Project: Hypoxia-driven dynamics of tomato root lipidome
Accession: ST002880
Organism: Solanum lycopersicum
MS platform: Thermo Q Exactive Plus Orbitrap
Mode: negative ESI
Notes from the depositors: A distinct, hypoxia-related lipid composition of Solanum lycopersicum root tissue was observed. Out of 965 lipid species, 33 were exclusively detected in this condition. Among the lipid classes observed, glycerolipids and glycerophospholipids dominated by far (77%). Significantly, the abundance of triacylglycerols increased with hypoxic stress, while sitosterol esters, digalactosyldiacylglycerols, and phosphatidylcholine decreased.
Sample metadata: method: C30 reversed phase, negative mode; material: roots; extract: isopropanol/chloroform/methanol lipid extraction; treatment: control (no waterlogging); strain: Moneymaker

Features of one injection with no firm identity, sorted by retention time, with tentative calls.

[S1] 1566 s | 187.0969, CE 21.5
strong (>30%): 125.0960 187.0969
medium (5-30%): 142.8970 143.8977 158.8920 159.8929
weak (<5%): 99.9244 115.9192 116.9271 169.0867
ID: Likely inorganic or metal-containing ion. This scan alone may not settle the call. Confidence 0.78.

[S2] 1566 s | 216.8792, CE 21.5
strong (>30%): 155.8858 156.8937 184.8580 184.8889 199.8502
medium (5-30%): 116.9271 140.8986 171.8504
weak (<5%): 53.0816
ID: Likely inorganic or metal-containing ion. Confidence 0.80.

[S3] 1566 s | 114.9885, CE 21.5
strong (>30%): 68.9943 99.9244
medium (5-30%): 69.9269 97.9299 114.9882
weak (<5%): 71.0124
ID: Likely inorganic or metal-containing ion. This scan alone may not settle the call. Confidence 0.78. The spectrum may be mixed.

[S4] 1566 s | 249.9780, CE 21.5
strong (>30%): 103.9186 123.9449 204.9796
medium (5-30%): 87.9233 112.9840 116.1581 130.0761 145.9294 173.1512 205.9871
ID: Likely inorganic or metal-containing ion. Confidence 0.80.

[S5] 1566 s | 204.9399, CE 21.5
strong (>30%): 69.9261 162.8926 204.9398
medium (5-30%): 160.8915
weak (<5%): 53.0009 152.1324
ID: Likely inorganic or metal-containing ion. Confidence 0.80.

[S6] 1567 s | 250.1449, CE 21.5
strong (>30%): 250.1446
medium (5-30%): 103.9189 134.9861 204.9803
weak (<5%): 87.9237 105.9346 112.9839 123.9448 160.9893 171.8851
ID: Likely inorganic or metal-containing ion. Confidence 0.80. The spectrum may be mixed.

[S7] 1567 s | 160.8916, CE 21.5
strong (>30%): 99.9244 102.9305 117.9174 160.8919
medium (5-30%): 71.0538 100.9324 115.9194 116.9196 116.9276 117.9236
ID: Likely inorganic or metal-containing ion. Confidence 0.80. The spectrum may be mixed.

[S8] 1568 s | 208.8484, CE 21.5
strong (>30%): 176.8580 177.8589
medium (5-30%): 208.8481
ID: Likely inorganic or metal-containing ion. Confidence 0.80.
